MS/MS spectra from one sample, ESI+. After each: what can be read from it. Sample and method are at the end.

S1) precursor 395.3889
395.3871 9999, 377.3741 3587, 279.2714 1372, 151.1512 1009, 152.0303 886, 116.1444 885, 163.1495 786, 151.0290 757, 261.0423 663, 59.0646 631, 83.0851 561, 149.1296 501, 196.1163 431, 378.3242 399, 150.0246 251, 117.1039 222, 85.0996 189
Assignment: Likely formula C26H50O2 ([M+H]+, ion C26H51O2+). Retention time: 3.8 min.

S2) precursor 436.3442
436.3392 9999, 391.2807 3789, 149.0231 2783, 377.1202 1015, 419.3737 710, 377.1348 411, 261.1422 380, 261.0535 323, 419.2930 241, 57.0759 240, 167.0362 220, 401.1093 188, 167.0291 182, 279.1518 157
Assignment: Tentative composition C26H46NO4+. This scan alone may not settle the call. Retention time: 3.6 min.

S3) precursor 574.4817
557.4600 9999 (C36H61O4+ loss of NH3), 279.1573 8662 (C16H23O4+), 515.3128 6299, 149.0237 3003 (C8H5O3+), 279.2319 2880 (C18H31O2+), 277.2162 2509 (C18H29O2+), 205.0873 1882 (C12H13O3+), 539.4534 1363, 369.3202 943, 556.4390 848, 521.4229 630, 487.3809 610 (C31H51O4+ loss of C5H13N), 104.1060 554, 539.4306 534, 460.3622 526, 295.2274 474 (C18H31O3+)
Assignment: Tentative composition C36H64NO4+. Retention time: 3.5 min.

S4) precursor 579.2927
301.1399 9999 (C16H22NaO4+), 579.2943 1784 (precursor), 561.4892 1032
Assignment: Tentative composition C32H44NaO8+. This scan alone may not settle the call. Retention time: 3.5 min.

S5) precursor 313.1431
149.0228 9999 (C8H5O3+), 91.0548 7192 (C7H7+), 313.1414 5283 (precursor), 205.0881 2430, 239.0713 1006 (C15H11O3+ loss of C4H10O)
Assignment: Likely Benzyl butyl phthalate, CCCCOC(=O)c1ccccc1C(=O)OCc1ccccc1 or a close isomer (C19H20O4, [M+H]+). Retention time: 3.0 min.
Candidates for C19H20O4 [M+H]+, with the chance of each: Benzyl butyl phthalate, CCCCOC(=O)c1ccccc1C(=O)OCc1ccccc1 (0.45) | not listed (0.55)

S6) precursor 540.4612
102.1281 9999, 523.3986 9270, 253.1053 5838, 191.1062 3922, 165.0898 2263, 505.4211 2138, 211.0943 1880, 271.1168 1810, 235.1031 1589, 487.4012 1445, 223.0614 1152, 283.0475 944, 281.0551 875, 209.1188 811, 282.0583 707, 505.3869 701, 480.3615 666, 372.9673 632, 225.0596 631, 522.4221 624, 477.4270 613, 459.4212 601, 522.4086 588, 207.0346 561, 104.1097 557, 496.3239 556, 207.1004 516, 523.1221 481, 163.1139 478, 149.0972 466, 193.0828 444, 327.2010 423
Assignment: Tentative composition C32H62NO5+. Retention time: 4.0 min.

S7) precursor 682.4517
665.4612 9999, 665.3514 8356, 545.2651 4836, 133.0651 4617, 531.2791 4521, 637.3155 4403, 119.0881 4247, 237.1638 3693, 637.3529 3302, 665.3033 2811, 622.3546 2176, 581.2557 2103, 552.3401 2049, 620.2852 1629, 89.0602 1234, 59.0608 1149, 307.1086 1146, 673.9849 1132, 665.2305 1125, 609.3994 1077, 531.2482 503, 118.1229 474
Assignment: Fragments with one fitting formula: 89.0602 C4H9O2+, 59.0608 C2H7N2+. Formula: undetermined. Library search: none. Retention time: 3.5 min.

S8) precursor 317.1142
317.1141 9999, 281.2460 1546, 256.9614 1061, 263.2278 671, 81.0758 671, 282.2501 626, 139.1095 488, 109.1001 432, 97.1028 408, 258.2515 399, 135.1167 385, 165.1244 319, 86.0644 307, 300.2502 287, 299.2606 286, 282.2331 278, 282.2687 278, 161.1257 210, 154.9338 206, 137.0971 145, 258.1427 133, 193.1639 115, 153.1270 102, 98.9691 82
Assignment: Fragments with one fitting formula: 137.0971 C9H13O+, 135.1167 C10H15+. Formula: undetermined. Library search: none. Retention time: 3.0 min.

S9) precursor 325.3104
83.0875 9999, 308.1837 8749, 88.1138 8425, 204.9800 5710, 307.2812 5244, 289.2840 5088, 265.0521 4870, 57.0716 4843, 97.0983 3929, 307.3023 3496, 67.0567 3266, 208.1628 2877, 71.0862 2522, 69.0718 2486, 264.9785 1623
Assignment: Tentative composition C21H41O2+. This scan alone may not settle the call. Retention time: 4.1 min.

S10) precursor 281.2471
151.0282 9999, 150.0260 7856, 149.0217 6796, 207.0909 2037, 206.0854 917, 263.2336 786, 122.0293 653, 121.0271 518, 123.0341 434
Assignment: Tentative composition C18H33O2+. The call may need more than this one scan. Some main peaks are unassigned, so the spectrum may be mixed. Retention time: 3.3 min.

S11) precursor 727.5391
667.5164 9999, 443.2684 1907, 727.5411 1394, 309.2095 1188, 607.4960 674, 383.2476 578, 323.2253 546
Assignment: Precursor loses C2H4O2 to 667.5164. Tentative formulas, best first: C40H76N2O7P+ (score 0.17, explains 100%). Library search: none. Retention time: 3.2 min.

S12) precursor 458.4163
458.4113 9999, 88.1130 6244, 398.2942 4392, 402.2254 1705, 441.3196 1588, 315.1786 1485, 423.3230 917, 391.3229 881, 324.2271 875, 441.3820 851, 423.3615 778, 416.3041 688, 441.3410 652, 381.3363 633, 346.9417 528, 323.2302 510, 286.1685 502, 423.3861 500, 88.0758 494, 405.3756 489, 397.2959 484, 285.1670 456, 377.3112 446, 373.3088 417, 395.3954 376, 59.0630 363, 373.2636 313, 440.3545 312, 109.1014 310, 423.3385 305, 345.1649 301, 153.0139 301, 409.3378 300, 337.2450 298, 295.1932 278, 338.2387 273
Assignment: Fragments with one fitting formula: 88.1130 C5H14N+, 88.0758 C4H10NO+. Formula: undetermined. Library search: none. Retention time: 3.7 min.

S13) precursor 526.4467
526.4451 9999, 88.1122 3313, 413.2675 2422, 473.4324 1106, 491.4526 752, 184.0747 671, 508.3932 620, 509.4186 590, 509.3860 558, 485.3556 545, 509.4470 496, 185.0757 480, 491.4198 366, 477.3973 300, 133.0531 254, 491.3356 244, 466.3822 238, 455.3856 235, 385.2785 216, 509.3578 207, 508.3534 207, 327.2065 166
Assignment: Precursor loses NH3 to 509.4186. Fragments with one fitting formula: 88.1122 C5H14N+. Formula: undetermined. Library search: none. Retention time: 4.1 min.

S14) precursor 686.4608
391.2829 9999 (C24H39O4+), 279.1585 3759 (C16H23O4+), 149.0228 3166 (C8H5O3+), 686.4592 2046 (precursor), 205.0862 1025 (C12H13O3+), 167.0323 843
Assignment: Tentative composition C40H64NO8+. Another ion of the same compound would help confirm this. Retention time: 3.4 min.

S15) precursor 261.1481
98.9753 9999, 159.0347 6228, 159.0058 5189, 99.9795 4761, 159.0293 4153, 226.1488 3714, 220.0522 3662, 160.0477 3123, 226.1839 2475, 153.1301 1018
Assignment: Tentative composition C16H21O3+. Another ion of the same compound would help confirm this. Retention time: 3.4 min.

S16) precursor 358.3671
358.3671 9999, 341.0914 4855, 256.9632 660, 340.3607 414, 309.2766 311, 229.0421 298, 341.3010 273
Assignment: Tentative composition C22H48NO2+. The call may need more than this one scan. Retention time: 3.9 min.

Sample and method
Material: pooled human plasma standard
Run type: standard
Method: QTOF positive mode
Title: Metabolomics Workbench ST000722 - GNPS - Metabolomics of Diapause in Aedes albopictus
